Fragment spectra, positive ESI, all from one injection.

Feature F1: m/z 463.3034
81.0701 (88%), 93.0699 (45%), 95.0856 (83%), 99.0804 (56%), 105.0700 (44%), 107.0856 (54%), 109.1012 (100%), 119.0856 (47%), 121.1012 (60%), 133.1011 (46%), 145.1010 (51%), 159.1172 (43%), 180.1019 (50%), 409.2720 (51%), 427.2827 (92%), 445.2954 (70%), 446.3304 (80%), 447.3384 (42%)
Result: The ion is C27H43O6+. This scan alone may not settle the call. (p = 0.97). RT = 191 s.
Peaks: 81.0701 C6H9+; 93.0699 C7H9+; 95.0856 C7H11+; 99.0804 C6H11O+; 105.0700 C8H9+; 107.0856 C8H11+; 109.1012 C8H13+; 119.0856 C9H11+; 121.1012 C9H13+; 133.1011 C10H13+; 145.1010 C11H13+; 159.1172 C12H15+; 409.2720 C27H37O3+ (3 H2O lost); 427.2827 C27H39O4+ (2 H2O lost); 445.2954 C27H41O5+ (H2O lost)

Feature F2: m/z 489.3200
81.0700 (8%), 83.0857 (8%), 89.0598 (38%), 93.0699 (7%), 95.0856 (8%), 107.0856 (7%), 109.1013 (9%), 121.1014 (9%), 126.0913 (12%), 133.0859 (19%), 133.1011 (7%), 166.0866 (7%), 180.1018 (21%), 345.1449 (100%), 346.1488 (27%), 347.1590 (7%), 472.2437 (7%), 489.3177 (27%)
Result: Best ion formula, uncertain: C27H46NaO6+. This scan alone may not settle the call. Some main peaks are unassigned, so the spectrum may be mixed. RT = 192 s

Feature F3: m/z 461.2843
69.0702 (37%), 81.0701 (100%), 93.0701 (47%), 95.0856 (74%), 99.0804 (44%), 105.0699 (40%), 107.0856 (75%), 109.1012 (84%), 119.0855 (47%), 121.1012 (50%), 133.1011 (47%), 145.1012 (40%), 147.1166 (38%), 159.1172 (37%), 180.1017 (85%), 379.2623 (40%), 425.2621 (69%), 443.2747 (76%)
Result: Neutral losses: H2O to 443.2747, 2 H2O to 425.2621. Small ions: 159.1172 C12H15+, 147.1166 C11H15+, 145.1012 C11H13+, 133.1011 C10H13+, 121.1012 C9H13+, 119.0855 C9H11+, 109.1012 C8H13+, 107.0856 C8H11+, 105.0699 C8H9+, 95.0856 C7H11+, 93.0701 C7H9+, 81.0701 C6H9+, 69.0702 C5H9+. Tentative formulas, best first: C22H41N2O8+ (score 0.46, explains 92%); C26H41N2O3S+ (score 0.35, explains 100%). RT = 192 s

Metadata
Sample origin: Rattus norvegicus
MS platform: Q Exactive
Material: feces
Study: ONR RatStudy
